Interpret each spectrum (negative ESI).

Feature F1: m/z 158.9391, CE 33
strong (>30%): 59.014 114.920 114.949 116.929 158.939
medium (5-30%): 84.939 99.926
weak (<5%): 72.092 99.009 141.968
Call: Reads as inorganic or metal-containing ion. tR 5.1 min.

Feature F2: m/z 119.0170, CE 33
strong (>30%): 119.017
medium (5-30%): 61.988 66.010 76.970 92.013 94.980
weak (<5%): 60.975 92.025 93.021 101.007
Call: Neutral losses: C3H6 to 76.970. The spectrum may be mixed. tR 4.6 min.

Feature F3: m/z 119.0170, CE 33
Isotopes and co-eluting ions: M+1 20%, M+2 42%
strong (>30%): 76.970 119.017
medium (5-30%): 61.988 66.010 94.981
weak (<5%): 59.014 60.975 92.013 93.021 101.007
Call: Neutral losses: H2O to 101.007, C3H6 to 76.970. Small ions: 59.014 C2H3O2-. tR 4.7 min.

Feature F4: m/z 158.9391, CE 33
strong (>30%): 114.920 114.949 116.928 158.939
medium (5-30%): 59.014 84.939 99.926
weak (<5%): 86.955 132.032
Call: Reads as inorganic or metal-containing ion. tR 5.0 min.

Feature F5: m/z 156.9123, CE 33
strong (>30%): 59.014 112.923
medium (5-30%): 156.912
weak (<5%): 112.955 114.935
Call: Neutral losses: CO2 to 112.923. The spectrum may be mixed. tR 5.0 min.

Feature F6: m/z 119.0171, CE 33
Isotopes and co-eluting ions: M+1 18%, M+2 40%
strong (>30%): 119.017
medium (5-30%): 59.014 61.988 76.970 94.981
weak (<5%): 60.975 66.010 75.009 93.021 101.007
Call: Reads as inorganic or metal-containing ion. A better scan would help confirm this. tR 5.2 min.

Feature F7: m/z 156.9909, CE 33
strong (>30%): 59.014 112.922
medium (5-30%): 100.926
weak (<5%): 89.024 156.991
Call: Neutral losses: H3PO4 to 59.014. Small ions: 59.014 C2H3O2-. The spectrum may be mixed. tR 5.1 min.

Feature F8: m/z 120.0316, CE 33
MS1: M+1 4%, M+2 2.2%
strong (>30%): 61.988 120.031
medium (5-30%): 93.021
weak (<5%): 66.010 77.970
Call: The ion is C4H2N5-. tR 5.1 min.

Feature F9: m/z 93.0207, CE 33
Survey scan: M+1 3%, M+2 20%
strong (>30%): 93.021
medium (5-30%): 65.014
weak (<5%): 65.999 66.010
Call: C3HN4-; most likely C3H2N4 as [M-H]-. No structure assigned. tR 4.8 min.

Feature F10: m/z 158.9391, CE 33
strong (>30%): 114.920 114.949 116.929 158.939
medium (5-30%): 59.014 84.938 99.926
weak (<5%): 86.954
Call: Reads as inorganic or metal-containing ion. tR 4.9 min.

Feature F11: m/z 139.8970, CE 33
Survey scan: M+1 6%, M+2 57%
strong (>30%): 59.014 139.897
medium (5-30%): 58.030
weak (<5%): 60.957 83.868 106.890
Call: Not annotated. tR 5.1 min.

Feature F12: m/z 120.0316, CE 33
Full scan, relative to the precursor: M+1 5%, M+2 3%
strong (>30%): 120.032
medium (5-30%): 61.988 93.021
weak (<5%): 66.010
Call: The ion is C4H2N5-. tR 4.9 min.

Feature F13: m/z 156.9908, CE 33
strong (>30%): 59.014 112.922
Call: Neutral losses: H3PO4 to 59.014. Small ions: 59.014 C2H3O2-. The spectrum may be mixed. tR 4.8 min.

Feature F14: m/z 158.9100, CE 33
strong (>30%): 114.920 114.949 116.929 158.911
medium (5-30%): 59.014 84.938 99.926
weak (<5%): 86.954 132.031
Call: Reads as inorganic or metal-containing ion. The spectrum may be mixed. tR 4.8 min.

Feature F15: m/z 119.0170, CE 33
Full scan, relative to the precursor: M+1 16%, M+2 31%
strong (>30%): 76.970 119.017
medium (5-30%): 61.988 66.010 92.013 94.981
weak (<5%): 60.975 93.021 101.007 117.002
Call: Neutral losses: H2O to 101.007, C3H6 to 76.970. tR 4.9 min.

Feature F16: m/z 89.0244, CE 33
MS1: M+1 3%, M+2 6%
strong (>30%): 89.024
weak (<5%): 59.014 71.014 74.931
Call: C3H5O3-; most likely C3H6O3 as [M-H]-. No structure assigned. tR 5.0 min.
Annotated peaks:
m/z 59.014 C2H3O2- (CH2O lost)
m/z 71.014 C3H3O2- (H2O lost)
m/z 89.024 C3H5O3- (precursor)
Possible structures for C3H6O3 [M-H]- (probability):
2-(hydroxymethyl)oxiran-2-ol, OCC1(O)CO1 (0.18)
Glyceraldehyde, O=CC(O)CO (0.16)
3-(hydroxymethyl)oxiran-2-ol, OCC1OC1O (0.13)
other (0.53)

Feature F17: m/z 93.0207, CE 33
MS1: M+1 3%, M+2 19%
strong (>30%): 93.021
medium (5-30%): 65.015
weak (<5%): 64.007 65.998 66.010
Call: C3HN4-; most likely C3H2N4 as [M-H]-. No structure assigned. tR 4.9 min.

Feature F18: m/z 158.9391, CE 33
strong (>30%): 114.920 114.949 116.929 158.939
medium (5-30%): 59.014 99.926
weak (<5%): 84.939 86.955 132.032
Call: Reads as inorganic or metal-containing ion. The spectrum may be mixed. tR 4.8 min.

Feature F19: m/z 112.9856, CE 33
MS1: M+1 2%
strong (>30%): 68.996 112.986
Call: [M-H]- of C2HF3O2, probably Trifluoroacetic acid, O=C(O)C(F)(F)F. Likely class: Carboxylic acids and derivatives. A better scan would help confirm this. tR 4.7 min.
Annotated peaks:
m/z 68.996 CF3- (CO2 lost)
m/z 112.986 C2F3O2- (precursor)
Possible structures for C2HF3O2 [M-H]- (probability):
Trifluoroacetic acid, O=C(O)C(F)(F)F (0.77)
other (0.23)

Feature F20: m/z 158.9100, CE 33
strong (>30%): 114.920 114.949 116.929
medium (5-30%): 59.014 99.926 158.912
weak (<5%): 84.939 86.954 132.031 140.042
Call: Reads as inorganic or metal-containing ion. The spectrum may be mixed. tR 4.9 min.

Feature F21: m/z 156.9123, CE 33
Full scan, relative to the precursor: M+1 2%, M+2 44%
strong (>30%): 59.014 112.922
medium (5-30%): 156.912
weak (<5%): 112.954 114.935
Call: Neutral losses: CO2 to 112.922. tR 4.9 min.

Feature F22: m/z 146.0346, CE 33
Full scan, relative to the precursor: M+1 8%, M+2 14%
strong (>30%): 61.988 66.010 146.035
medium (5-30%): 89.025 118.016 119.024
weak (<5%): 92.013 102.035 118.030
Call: Neutral losses: HCN to 119.024. Small ions: 89.025 C3H5O3-. tR 5.0 min.

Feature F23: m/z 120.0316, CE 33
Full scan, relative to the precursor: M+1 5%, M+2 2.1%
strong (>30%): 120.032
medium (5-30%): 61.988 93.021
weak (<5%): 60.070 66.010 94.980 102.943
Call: The ion is C4H2N5-. tR 5.0 min.

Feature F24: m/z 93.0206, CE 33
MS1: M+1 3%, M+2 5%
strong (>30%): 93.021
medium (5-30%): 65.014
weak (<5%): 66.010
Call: C3HN4-; most likely C3H2N4 as [M-H]-. No structure assigned. tR 5.0 min.

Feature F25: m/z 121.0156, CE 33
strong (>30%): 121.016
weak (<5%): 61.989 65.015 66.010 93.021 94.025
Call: Best ion formula, uncertain: C4HN4O-. The spectrum may be mixed. tR 5.0 min.
Annotated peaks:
m/z 65.015 C3HN2- (CN2O lost)
m/z 121.016 C4HN4O- (precursor)

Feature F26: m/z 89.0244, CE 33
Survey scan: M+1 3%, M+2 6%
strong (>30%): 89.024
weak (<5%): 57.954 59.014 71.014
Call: C3H5O3-; most likely C3H6O3 as [M-H]-. No structure assigned. tR 4.8 min.
Annotated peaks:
m/z 59.014 C2H3O2- (CH2O lost)
m/z 71.014 C3H3O2- (H2O lost)
m/z 89.024 C3H5O3- (precursor)
Possible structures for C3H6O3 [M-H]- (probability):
2-(hydroxymethyl)oxiran-2-ol, OCC1(O)CO1 (0.19)
Dihydroxyacetone, O=C(CO)CO (0.13)
Methoxyacetic acid, COCC(=O)O (0.07)
Glyceraldehyde, O=CC(O)CO (0.05)
other (0.56)

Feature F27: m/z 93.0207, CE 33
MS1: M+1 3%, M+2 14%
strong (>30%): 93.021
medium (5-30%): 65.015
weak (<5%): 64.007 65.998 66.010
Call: C3HN4-; most likely C3H2N4 as [M-H]-. No structure assigned. tR 4.7 min.

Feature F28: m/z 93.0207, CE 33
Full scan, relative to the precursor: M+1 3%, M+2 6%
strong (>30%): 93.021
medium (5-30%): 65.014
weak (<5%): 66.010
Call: C3HN4-; most likely C3H2N4 as [M-H]-. No structure assigned. tR 5.1 min.

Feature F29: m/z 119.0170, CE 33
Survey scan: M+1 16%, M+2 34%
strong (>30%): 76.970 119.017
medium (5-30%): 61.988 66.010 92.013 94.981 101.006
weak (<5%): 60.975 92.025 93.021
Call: Neutral losses: H2O to 101.006, C3H6 to 76.970. tR 4.8 min.

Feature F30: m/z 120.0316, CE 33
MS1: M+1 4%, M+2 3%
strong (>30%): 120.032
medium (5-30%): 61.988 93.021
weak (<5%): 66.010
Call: The ion is C4H2N5-. tR 4.8 min.

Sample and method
Mass spectrometer: Thermo Orbitrap Exploris 120
Run type: pooled QC
Sample: chromatography: HILIC; ACQUITY UPLC BEH Amide (150 x 2.1 mm, 1.7 μm); material: Colon
Title: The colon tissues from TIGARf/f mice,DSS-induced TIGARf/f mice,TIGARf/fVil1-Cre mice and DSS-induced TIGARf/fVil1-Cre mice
